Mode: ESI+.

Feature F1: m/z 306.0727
(105.070 | 3.2)
(107.085 | 1.7)
(125.071 | 13.3) (C6H9N2O+ (C8H7NS2 lost))
(141.048 | 36.0) (C6H9N2S+ (C8H7NOS lost))
(144.081 | 2.8)
(157.043 | 11.7) (C6H9N2OS+ (C8H7NS lost))
(158.051 | 100.0)
(159.059 | 45.8) (C6H11N2OS+ (C8H5NS lost))
(171.092 | 1.7)
(172.076 | 1.6)
(189.103 | 1.5)
(247.123 | 1.8)
(271.122 | 1.5)
(288.125 | 1.5)
(288.163 | 1.4)
(288.197 | 1.2)
(288.243 | 4.0)
(306.073 | 15.2) (precursor)
Tentative composition C14H16N3OS2+. Retention 5.6 min.
Structure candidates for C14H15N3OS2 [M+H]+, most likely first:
  CCCCn1c(N)c(-c2nc3ccccc3o2)sc1=S, p=34%
  none of these, p=66%

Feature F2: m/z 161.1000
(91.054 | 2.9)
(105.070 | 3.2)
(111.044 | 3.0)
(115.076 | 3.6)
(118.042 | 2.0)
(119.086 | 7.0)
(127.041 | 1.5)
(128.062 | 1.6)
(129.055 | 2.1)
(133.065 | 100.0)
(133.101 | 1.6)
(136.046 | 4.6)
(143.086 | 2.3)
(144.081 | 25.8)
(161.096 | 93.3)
Not annotated. Retention 5.6 min.

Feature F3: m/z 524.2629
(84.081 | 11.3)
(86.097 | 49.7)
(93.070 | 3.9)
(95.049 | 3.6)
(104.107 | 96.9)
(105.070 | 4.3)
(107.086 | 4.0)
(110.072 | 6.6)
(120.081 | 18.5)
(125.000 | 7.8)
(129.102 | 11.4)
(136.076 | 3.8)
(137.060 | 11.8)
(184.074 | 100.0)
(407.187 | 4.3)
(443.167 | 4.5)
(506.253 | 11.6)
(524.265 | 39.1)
Losses from the precursor: H2O to 506.253. By mass alone: 129.102 C6H13N2O+, 120.081 C8H10N+, 104.107 C5H14NO+, 86.097 C5H12N+, 84.081 C5H10N+. Often a marker: 120.081 (phenylalanine immonium), 104.107 (choline); isomers are possible. Retention 5.7 min.

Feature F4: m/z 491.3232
(84.044 | 1.8)
(84.081 | 3.9)
(86.097 | 100.0) (C5H12N+)
(95.049 | 3.2)
(120.081 | 10.4) (C8H10N+)
(129.102 | 1.5)
(136.076 | 1.6)
(137.060 | 1.5)
(141.048 | 1.5)
(144.081 | 6.7) (C10H10N+)
(166.087 | 13.3) (C9H12NO2+)
(185.165 | 19.8) (C10H21N2O+)
(199.180 | 38.0) (C11H23N2O+)
(213.160 | 18.9) (C11H21N2O2+)
(227.176 | 33.4) (C12H23N2O2+)
(265.155 | 22.2) (C14H21N2O3+)
(279.171 | 13.9) (C15H23N2O3+)
(326.246 | 5.9)
[M+H]+ of C26H42N4O5; a weak lead is CC(C)CC(N)C(=O)NC(CC(C)C)C(=O)NC(C(=O)NC(Cc1ccccc1)C(=O)O)C(C)C or something close to it. Class: Polypeptides. Retention 5.7 min.
Structure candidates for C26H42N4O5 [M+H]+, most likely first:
  CC(C)CC(N)C(=O)NC(C(=O)NC(CC(C)C)C(=O)NC(Cc1ccccc1)C(=O)O)C(C)C (in silico), p=6%
  CC(C)CC(N)C(=O)NC(CC(C)C)C(=O)NC(C(=O)NC(Cc1ccccc1)C(=O)O)C(C)C, p=5%
  none of these, p=89%

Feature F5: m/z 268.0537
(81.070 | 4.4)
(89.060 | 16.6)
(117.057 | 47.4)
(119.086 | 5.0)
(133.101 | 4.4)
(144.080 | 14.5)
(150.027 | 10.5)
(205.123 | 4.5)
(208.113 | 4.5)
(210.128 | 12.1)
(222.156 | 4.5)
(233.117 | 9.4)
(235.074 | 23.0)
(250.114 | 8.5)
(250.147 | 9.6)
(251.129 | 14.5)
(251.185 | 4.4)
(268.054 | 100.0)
Tentative composition C14H10N3OS+. This ion alone may not settle the call. Retention 5.8 min.

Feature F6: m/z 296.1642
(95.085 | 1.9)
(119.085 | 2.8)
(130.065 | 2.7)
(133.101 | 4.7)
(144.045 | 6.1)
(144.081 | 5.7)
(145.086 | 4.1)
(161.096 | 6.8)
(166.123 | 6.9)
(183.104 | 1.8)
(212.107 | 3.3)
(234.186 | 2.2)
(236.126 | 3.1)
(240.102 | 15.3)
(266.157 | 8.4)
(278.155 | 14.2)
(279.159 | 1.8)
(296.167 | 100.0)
Losses from the precursor: C4H8 to 240.102. By mass alone: 166.123 C10H16NO+, 144.081 C10H10N+, 133.101 C10H13+, 130.065 C9H8N+, 119.085 C9H11+, 95.085 C7H11+. Often a marker: 130.065 (indole methylene); isomers are possible. Retention 5.8 min.

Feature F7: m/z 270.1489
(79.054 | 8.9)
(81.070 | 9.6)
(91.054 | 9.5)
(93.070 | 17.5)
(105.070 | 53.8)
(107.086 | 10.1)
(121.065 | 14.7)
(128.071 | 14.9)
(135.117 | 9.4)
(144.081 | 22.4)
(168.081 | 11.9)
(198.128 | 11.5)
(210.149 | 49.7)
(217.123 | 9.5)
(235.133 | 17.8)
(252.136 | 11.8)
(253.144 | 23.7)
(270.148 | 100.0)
By mass alone: 144.081 C10H10N+, 135.117 C10H15+, 121.065 C8H9O+, 107.086 C8H11+, 105.070 C8H9+, 93.070 C7H9+, 91.054 C7H7+, 81.070 C6H9+, 79.054 C6H7+. Often a marker: 91.054 (benzyl or tropylium); isomers are possible. Retention 5.8 min.

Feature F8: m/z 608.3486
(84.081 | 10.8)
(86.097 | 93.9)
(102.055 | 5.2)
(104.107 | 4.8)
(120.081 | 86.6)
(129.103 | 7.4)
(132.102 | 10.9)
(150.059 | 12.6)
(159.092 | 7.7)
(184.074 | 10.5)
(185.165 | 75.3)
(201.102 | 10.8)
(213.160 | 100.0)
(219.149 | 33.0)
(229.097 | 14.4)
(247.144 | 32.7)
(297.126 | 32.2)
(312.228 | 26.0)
By mass alone: 159.092 C10H11N2+, 132.102 C6H14NO2+, 129.103 C6H13N2O+, 120.081 C8H10N+, 102.055 C4H8NO2+, 86.097 C5H12N+, 84.081 C5H10N+. Often a marker: 120.081 (phenylalanine immonium); isomers are possible. Formula candidates: C38H46N3O4+ 0.11. Retention 5.9 min.

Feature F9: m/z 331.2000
(113.060 | 16.7) (C6H9O2+)
(137.060 | 59.2) (C8H9O2+ (C11H18N2O lost))
(144.081 | 54.7) (C10H10N+ (C9H17NO3 lost))
(149.060 | 15.2) (C9H9O2+ (C10H18N2O lost))
(151.075 | 100.0) (C9H11O2+ (C10H16N2O lost))
(157.065 | 14.5) (C11H9O+ (C8H18N2O2 lost))
(163.076 | 25.4) (C10H11O2+ (C9H16N2O lost))
(170.096 | 18.3) (C12H12N+ (C7H15NO3 lost))
(189.091 | 36.5) (C12H13O2+ (C7H14N2O lost))
(195.080 | 19.8)
(227.107 | 40.6) (C15H15O2+ (C4H12N2O lost))
(253.122 | 19.3) (C17H17O2+ (C2H10N2O lost))
(255.102 | 36.5)
(282.149 | 23.1) (C18H20NO2+ (CH7NO lost))
(285.112 | 21.0)
(287.128 | 38.4)
(299.175 | 18.7) (C18H23N2O2+ (CH4O lost))
(331.201 | 25.3) (precursor)
Tentative composition C19H27N2O3+. This ion alone may not settle the call. Retention 5.9 min.

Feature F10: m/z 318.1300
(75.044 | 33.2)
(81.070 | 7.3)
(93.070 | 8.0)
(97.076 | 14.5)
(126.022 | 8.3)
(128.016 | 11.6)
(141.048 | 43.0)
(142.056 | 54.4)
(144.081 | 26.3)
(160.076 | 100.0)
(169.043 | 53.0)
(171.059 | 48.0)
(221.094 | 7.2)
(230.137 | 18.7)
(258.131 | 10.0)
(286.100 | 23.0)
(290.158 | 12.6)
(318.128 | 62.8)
By mass alone: 144.081 C10H10N+, 97.076 C5H9N2+, 93.070 C7H9+, 81.070 C6H9+, 75.044 C3H7O2+. Formula candidates: C13H24N3O2S2+ 0.09. Retention 5.9 min.

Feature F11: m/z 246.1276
(81.070 | 5.4) (C6H9+ (C12H7N lost))
(85.029 | 44.9)
(95.086 | 2.6)
(105.070 | 2.7) (C8H9+ (C10H7N lost))
(129.070 | 27.3) (C10H9+ (C8H7N lost))
(130.065 | 15.4) (C9H8N+ (C9H8 lost))
(144.081 | 16.8) (C10H10N+ (C8H6 lost))
(155.073 | 15.7) (C11H9N+•)
(168.081 | 9.2) (C12H10N+ (C6H6 lost))
(169.087 | 6.5)
(187.097 | 11.8)
(211.134 | 4.9)
(214.124 | 4.4)
(217.089 | 2.8)
(230.096 | 8.8) (C17H12N+ (CH4 lost))
(231.105 | 28.1) (C17H13N+•)
(244.113 | 5.1)
(246.129 | 100.0) (precursor)
Tentative composition C18H16N+. Retention 5.9 min.

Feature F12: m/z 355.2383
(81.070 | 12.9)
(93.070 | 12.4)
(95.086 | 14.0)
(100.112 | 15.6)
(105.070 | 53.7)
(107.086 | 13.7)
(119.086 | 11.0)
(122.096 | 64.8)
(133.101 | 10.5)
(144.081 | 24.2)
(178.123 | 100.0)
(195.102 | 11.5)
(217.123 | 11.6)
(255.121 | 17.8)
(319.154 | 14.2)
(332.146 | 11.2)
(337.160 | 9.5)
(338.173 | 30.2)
Possibly a dimer of the ion at 178.123. Formula candidates: C22H31N2O2+ 0.76. If right, neutral C22H30N2O2, [M+H]+. If C22H31N2O2+: peaks explained: 217.123 C14H17O2+, 178.123 C11H16NO+, 144.081 C10H10N+, 133.101 C10H13+, 122.096 C8H12N+, 119.086 C9H11+, 107.086 C8H11+, 105.070 C8H9+, 100.112 C6H14N+, 95.086 C7H11+, 93.070 C7H9+, 81.070 C6H9+. Retention 6.0 min.

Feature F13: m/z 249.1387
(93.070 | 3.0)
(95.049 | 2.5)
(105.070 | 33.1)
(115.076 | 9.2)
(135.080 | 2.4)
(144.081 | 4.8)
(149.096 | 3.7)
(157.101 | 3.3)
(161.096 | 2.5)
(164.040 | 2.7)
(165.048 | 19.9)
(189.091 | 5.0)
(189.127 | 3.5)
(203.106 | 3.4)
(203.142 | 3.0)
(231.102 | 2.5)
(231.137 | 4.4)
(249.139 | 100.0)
By mass alone: 157.101 C12H13+, 144.081 C10H10N+, 105.070 C8H9+, 93.070 C7H9+. Retention 6.1 min.

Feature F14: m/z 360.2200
(81.070 | 8.4) (C6H9+)
(83.086 | 4.7) (C6H11+)
(85.029 | 100.0) (C4H5O2+)
(93.070 | 5.3) (C7H9+)
(95.086 | 9.8) (C7H11+)
(97.101 | 5.1) (C7H13+)
(99.044 | 4.2) (C5H7O2+)
(107.086 | 5.2) (C8H11+)
(109.101 | 4.6) (C8H13+)
(121.101 | 6.0) (C9H13+)
(126.022 | 36.9) (C2H8NO3S+)
(144.081 | 4.7) (C10H10N+)
(144.102 | 4.4) (C7H14NO2+)
(163.148 | 9.7) (C12H19+ (C6H15NO4S lost))
(181.159 | 13.1) (C12H21O+ (C6H13NO3S lost))
(283.190 | 23.5) (C16H27O4+ (C2H7NS lost))
(342.174 | 10.5)
(360.222 | 7.5) (precursor)
A weak lead: FA 16:2 amide of taurine, C18H33NO4S, [M+H]+. Retention 6.1 min.

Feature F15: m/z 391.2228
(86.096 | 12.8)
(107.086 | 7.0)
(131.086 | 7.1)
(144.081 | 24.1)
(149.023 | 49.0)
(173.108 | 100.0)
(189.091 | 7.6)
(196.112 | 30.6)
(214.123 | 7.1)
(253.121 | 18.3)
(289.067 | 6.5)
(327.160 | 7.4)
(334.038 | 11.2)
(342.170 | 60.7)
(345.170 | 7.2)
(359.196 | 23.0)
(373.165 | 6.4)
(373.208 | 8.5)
Losses from the precursor: CH4O to 359.196. By mass alone: 173.108 C11H13N2+, 144.081 C10H10N+, 131.086 C10H11+, 107.086 C8H11+, 86.096 C5H12N+. Formula candidates: C21H31N2O5+ 0.43. Retention 6.1 min.

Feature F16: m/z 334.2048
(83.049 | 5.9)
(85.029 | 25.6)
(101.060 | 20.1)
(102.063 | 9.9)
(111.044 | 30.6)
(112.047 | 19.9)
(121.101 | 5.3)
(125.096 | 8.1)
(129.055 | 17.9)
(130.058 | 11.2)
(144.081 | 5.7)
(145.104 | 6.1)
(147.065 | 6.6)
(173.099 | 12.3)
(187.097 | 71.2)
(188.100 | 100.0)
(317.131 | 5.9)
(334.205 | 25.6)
By mass alone: 144.081 C10H10N+, 129.055 C6H9O3+, 125.096 C8H13O+, 121.101 C9H13+, 111.044 C6H7O2+, 101.060 C5H9O2+, 85.029 C4H5O2+, 83.049 C5H7O+. Retention 6.1 min.

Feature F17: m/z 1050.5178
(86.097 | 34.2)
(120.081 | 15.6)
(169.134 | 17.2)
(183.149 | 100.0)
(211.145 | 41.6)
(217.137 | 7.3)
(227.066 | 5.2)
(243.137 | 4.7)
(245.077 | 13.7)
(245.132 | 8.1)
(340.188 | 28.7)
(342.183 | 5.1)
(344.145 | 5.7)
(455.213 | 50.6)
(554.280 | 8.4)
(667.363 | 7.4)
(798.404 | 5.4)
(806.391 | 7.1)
By mass alone: 169.134 C9H17N2O+, 120.081 C8H10N+, 86.097 C5H12N+. Often a marker: 120.081 (phenylalanine immonium), 86.097 (leucine or isoleucine immonium); isomers are possible. Retention 6.1 min.

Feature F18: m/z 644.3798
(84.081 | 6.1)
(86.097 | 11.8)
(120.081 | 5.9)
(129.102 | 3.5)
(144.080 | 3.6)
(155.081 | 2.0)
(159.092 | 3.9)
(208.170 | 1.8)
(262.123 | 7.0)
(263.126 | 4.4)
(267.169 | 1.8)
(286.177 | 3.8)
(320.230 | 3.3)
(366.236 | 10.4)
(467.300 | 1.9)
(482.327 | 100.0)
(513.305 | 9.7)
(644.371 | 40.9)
Losses from the precursor: C6H10O5 to 482.327. By mass alone: 120.081 C8H10N+, 86.097 C5H12N+, 84.081 C5H10N+. Retention 6.1 min.

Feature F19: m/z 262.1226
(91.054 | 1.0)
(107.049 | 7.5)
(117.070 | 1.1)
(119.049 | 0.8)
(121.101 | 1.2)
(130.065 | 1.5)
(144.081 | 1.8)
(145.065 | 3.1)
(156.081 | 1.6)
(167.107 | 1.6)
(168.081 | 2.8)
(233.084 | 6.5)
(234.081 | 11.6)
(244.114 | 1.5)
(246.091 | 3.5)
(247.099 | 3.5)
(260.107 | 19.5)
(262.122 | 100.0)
Ion C18H16NO+, likely [M+H]+ of C18H15NO; structure open. Retention 6.2 min.

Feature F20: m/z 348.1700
(130.065 | 21.6) (C9H8N+)
(144.081 | 25.3) (C10H10N+)
(146.096 | 3.0)
(156.081 | 1.1)
(158.084 | 2.8)
(160.076 | 2.3)
(161.107 | 3.4)
(170.060 | 4.4) (C11H8NO+ (C10H14N2O lost))
(173.107 | 100.0) (C11H13N2+ (C10H9NO2 lost))
(188.071 | 34.8) (C11H10NO2+ (C10H12N2 lost))
(202.086 | 10.8) (C12H12NO2+ (C9H10N2 lost))
(256.100 | 2.3)
(271.123 | 6.1) (C19H15N2+ (C2H7NO2 lost))
(330.172 | 1.6)
(331.145 | 11.9) (C21H19N2O2+ (NH3 lost))
[M+H]+ of C21H21N3O2; a weak lead is O=C(O)C(Cc1c[nH]c2ccccc12)NCCc1c[nH]c2ccccc12 or something close to it. Retention 6.2 min.
Structure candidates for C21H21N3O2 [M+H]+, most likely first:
  O=C(O)C(Cc1c[nH]c2ccccc12)NCCc1c[nH]c2ccccc12, p=31%
  none of these, p=69%

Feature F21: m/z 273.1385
(86.097 | 3.5)
(87.100 | 2.7)
(97.065 | 2.6)
(101.060 | 2.9)
(103.123 | 3.4)
(104.126 | 2.7)
(107.086 | 2.6)
(111.044 | 8.8)
(115.075 | 5.1)
(129.055 | 5.0)
(129.070 | 5.6) (C10H9+ (C9H8N2 lost))
(130.065 | 100.0) (C9H8N+ (C10H9N lost))
(143.070 | 6.8)
(144.081 | 26.0) (C10H10N+ (C9H7N lost))
(156.081 | 29.8) (C11H10N+ (C8H7N lost))
(161.081 | 7.6)
(258.116 | 4.0)
(273.139 | 62.9) (precursor)
Ion C19H17N2+, likely [M+H]+ of C19H16N2; structure open. Retention 6.2 min.
Structure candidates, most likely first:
  2-[(1H-indol-3-yl)methyl]-1-methylisoquinolin-2-ium, Cc1c2ccccc2cc[n+]1Cc1c[nH]c2ccccc12 as [M]+, p=12%
  N-(1H-indol-3-ylmethyl)naphthalen-2-amine, c1ccc2cc(NCc3c[nH]c4ccccc34)ccc2c1 as [M+H]+, p=6%
  c1ccc2nc(CCc3c[nH]c4ccccc34)ccc2c1 as [M+H]+ (in silico), p=5%
  none of these, p=77%

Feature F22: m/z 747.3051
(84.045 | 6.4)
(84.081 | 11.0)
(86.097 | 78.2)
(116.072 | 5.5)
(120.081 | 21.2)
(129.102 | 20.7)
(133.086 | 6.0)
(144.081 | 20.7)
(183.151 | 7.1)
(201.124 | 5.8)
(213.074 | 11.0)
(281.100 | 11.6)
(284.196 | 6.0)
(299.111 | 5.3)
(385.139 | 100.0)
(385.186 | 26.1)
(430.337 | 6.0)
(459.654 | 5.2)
By mass alone: 144.081 C10H10N+, 129.102 C6H13N2O+, 120.081 C8H10N+, 86.097 C5H12N+, 84.081 C5H10N+, 84.045 C4H6NO+. Often a marker: 120.081 (phenylalanine immonium), 86.097 (leucine or isoleucine immonium); isomers are possible. Retention 6.2 min.

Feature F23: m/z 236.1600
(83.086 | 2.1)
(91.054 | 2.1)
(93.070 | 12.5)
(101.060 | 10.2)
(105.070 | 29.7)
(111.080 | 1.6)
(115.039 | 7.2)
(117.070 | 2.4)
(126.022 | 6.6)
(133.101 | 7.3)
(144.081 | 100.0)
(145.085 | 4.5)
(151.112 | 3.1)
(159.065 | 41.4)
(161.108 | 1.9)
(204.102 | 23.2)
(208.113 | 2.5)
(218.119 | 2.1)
By mass alone: 101.060 C5H9O2+. Retention 6.3 min.

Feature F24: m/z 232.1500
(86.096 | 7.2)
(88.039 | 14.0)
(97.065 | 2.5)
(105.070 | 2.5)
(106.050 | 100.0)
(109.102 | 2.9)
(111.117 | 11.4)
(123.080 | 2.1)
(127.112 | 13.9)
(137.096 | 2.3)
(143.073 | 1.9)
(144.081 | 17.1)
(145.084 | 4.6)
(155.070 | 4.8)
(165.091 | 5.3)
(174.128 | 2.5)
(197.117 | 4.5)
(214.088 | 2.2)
By mass alone: 111.117 C8H15+. Retention 6.3 min.

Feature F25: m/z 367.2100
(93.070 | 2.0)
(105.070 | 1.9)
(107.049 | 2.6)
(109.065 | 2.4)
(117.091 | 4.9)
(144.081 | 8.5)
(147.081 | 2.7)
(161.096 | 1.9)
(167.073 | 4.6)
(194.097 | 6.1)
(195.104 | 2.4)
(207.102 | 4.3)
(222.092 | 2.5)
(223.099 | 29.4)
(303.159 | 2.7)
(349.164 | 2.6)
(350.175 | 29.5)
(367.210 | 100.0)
The ion is C18H32NaO6+. This ion alone may not settle the call. Retention 6.3 min.

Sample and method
Source given for the study: environmental samples
Instrument: Q Exactive
Extract: solid-phase extraction (PPL)
Setting: coral reef, Moorea
Material: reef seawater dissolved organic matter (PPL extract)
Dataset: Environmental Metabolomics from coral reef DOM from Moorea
